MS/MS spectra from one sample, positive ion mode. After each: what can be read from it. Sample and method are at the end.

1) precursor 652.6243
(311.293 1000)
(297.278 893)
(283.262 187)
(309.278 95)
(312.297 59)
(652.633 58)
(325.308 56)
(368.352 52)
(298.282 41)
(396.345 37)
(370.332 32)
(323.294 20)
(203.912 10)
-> Tentative composition C41H82NO4+. Confidence 0.81. Observed at 764 s.
Peak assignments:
283.262: C18H35O2+
297.278: C19H37O2+
309.278: C20H37O2+
311.293: C20H39O2+
325.308: C21H41O2+

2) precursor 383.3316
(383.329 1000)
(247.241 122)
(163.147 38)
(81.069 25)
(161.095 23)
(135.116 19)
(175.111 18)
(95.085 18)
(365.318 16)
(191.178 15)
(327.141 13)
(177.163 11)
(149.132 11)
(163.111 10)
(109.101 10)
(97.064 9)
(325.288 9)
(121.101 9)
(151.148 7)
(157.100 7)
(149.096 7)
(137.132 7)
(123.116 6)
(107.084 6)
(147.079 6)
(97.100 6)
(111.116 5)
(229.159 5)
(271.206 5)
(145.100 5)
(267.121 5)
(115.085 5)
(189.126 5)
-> Tentatively CC(C)CCCC(C)C1CCC2C3=CC=C4CC(=O)CCC4(C)C3CCC21C (C27H42O, [M+H]+). Likely class: Steroids and steroid derivatives. Confidence 0.63. Observed at 762 s.
Candidates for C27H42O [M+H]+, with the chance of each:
CC(C)CCCC(C)C1CCC2C3=CC=C4CC(=O)CCC4(C)C3CCC21C (63%)
3,5-cholestadien-7-one, CC(C)CCCC(C)C1CCC2C3C(=O)C=C4C=CCCC4(C)C3CCC12C (10%)
other (27%)
Peak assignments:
81.069: C6H9+
95.085: C7H11+
97.064: C6H9O+
97.100: C7H13+
107.084: C8H11+
109.101: C8H13+
111.116: C8H15+
121.101: C9H13+
123.116: C9H15+
135.116: C10H15+
137.132: C10H17+
145.100: C11H13+
147.079: C10H11O+
149.096: C10H13O+
149.132: C11H17+
151.148: C11H19+
157.100: C12H13+
161.095: C11H13O+
163.111: C11H15O+
163.147: C12H19+
175.111: C12H15O+
177.163: C13H21+
189.126: C13H17O+ (loss of C14H26)
191.178: C14H23+ (loss of C13H20O)
229.159: C16H21O+ (loss of C11H22)
247.241: C18H31+ (loss of C9H12O)
325.288: C24H37+ (loss of C3H6O)
365.318: C27H41+ (loss of H2O)
383.329: precursor

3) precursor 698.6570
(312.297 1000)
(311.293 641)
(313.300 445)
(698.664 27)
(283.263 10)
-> Composition C43H86NO5+; not identified further. The selected precursor is its M+2 isotope peak. Observed at 822 s.

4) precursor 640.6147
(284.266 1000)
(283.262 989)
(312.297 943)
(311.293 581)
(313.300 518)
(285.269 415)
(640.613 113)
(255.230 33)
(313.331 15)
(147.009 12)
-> Tentative composition C40H80NO4+. The selected precursor is its M+2 isotope peak. Observed at 763 s.

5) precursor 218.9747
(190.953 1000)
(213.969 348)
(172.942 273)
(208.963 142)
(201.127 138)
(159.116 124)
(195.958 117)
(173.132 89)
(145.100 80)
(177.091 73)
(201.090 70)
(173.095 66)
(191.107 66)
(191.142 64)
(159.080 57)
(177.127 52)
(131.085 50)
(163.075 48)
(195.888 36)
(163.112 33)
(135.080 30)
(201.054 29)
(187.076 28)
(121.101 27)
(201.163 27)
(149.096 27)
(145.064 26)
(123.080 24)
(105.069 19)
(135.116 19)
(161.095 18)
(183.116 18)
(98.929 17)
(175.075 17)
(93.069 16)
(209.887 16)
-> No confident match or formula. Observed at 843 s.

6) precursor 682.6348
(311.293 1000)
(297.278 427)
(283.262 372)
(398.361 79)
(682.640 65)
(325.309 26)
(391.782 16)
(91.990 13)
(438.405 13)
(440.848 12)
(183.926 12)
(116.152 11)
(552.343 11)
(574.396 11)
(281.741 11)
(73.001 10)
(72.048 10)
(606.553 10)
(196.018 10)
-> Tentative composition C42H84NO5+. Confidence 0.64. Observed at 788 s.
Candidates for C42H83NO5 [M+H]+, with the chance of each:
CCCCCCCCCCCCCCCCCC(=O)OCCN(CCO)CCOC(=O)CCCCCCCCCCCCCCCCC (30%)
other (70%)
Peak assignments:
283.262: C18H35O2+
297.278: C19H37O2+
311.293: C20H39O2+
398.361: C24H48NO3+

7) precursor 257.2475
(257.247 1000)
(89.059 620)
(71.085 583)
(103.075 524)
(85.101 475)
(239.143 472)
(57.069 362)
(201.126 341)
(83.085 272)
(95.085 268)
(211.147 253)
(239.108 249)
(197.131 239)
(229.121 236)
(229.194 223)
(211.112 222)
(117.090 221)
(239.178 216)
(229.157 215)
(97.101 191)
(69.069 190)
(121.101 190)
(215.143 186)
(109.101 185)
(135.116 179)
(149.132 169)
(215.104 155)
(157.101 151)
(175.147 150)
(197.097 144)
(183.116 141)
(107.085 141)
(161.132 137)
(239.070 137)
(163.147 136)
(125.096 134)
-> Composition C16H33O2+; not identified further. Observed at 915 s.

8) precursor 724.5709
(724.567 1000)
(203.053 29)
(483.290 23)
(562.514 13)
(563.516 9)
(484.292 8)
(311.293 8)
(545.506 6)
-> Likely the lipid HexCer 34:0;O2 (C40H79NO8, [M+Na]+). Confidence 0.78. Observed at 769 s.
Peak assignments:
203.053: C6H12NaO6+
311.293: C20H39O2+
483.290: C24H44NaO8+
562.514: C34H69NNaO3+ (loss of C6H10O5)
724.567: precursor

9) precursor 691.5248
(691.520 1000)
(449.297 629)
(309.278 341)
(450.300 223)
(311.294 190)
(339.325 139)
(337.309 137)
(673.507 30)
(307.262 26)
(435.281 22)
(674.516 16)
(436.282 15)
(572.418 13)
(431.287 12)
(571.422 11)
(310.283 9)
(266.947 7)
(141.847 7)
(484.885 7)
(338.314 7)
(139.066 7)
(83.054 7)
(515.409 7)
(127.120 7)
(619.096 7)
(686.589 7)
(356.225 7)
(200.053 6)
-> Likely formula C38H72N2O7 ([M+Na]+, ion C38H72N2NaO7+). Confidence 0.85. Observed at 799 s.
Candidates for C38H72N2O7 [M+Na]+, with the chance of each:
CC(C)CCCCCCCCCCCC(=O)OC(CCCCCCCCCCCC(C)C)CC(=O)NCCC(=O)NC(CO)C(=O)O (10%)
COC(=O)C(CO)NC(=O)CNC(=O)CC(CCCCCCCCCCCC(C)C)OC(=O)CCCCCCCCCCCC(C)C (in silico) (10%)
CC(C)CCCCCCCCCCCC(=O)OC(CCCCCCCCCCCC(C)C)CC(=O)NCC(=O)NC(C(=O)O)C(C)O (4%)
CC(C)CCCCCCCCCCCCC(CC(=O)NCC(=O)NC(CO)C(=O)O)OC(=O)CCCCCCCCCCCC(C)C (in silico) (3%)
other (73%)
Peak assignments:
307.262: C20H35O2+
309.278: C20H37O2+
311.294: C20H39O2+
337.309: C22H41O2+
339.325: C22H43O2+
449.297: C23H42N2NaO5+
673.507: C38H70N2NaO6+ (loss of H2O)
691.520: precursor

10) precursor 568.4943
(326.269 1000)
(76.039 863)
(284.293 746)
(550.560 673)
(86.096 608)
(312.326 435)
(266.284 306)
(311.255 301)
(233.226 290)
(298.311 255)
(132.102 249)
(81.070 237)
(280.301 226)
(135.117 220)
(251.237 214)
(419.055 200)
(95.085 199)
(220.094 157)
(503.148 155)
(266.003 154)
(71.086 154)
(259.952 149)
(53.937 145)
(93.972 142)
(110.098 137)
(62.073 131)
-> Tentative composition C34H66NO5+. Confidence 0.81. Observed at 808 s.
Candidates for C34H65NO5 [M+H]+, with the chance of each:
CC(C)CCCCCCCCCCCC(=O)OC(CCCCCCCCCCCC(C)C)CC(=O)NCC(=O)O (15%)
CCCCCCCCCCCCCCC(CC(=O)NCC(=O)O)OC(=O)CCCCCCCCCCCC(C)C (3%)
other (82%)
Peak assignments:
71.086: C5H11+
76.039: C2H6NO2+
81.070: C6H9+
86.096: C5H12N+
95.085: C7H11+
132.102: C6H14NO2+
135.117: C10H15+
251.237: C17H31O+
284.293: C18H38NO+
312.326: C20H42NO+
326.269: C19H36NO3+

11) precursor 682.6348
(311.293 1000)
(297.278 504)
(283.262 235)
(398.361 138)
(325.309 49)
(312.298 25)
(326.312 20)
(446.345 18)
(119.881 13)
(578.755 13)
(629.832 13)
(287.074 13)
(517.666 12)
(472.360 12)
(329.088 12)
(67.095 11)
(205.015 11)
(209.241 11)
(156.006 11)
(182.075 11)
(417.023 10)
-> Tentative composition C42H84NO5+. Confidence 0.64. Observed at 822 s.
Candidates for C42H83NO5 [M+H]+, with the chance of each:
CCCCCCCCCCCCCCCCCC(=O)OCCN(CCO)CCOC(=O)CCCCCCCCCCCCCCCCC (30%)
other (70%)
Peak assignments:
283.262: C18H35O2+
297.278: C19H37O2+
311.293: C20H39O2+
325.309: C21H41O2+
398.361: C24H48NO3+

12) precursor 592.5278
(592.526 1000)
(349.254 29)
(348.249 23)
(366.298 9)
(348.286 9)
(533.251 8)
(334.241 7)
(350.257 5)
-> Composition C35H71NNaO4+; not identified further. Another ion of the same compound would help confirm this. Observed at 834 s.

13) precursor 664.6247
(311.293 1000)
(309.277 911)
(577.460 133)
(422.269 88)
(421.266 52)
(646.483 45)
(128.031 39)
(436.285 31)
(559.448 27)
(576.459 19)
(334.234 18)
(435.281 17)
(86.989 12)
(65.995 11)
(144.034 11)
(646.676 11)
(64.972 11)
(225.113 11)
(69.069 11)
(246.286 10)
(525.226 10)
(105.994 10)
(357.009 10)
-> Tentative formulas, best first: C42H82NO4+ (45% of fragment height). Under C42H82NO4+: peaks explained: 311.293 C20H39O2+, 309.277 C20H37O2+. Observed at 741 s.

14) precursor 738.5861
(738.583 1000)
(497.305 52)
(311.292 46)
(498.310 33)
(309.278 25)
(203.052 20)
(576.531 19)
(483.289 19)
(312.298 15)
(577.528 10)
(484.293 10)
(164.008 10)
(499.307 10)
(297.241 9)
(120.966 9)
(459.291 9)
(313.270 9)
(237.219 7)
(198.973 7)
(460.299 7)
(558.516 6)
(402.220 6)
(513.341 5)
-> A weak lead: HexCer 35:0;O2, C41H81NO8, [M+Na]+. Confidence 0.51. Observed at 793 s.
Peak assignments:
203.052: C6H12NaO6+
237.219: C14H30NaO+
297.241: C18H33O3+
309.278: C20H37O2+
311.292: C20H39O2+
459.291: C22H44NaO8+
497.305: C25H46NaO8+
576.531: C35H71NNaO3+ (loss of C6H10O5)
738.583: precursor

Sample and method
Source given for the study: environmental samples
Instrument: LTQ Orbitrap Elite
Extract: PPL solid-phase extraction
Setting: river water (Tijuana River)
Latitude and longitude as deposited: 32.55 N, 117.08 W
Method: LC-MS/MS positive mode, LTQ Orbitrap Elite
Material: seawater or river water
Site: Tijuana River
Dataset: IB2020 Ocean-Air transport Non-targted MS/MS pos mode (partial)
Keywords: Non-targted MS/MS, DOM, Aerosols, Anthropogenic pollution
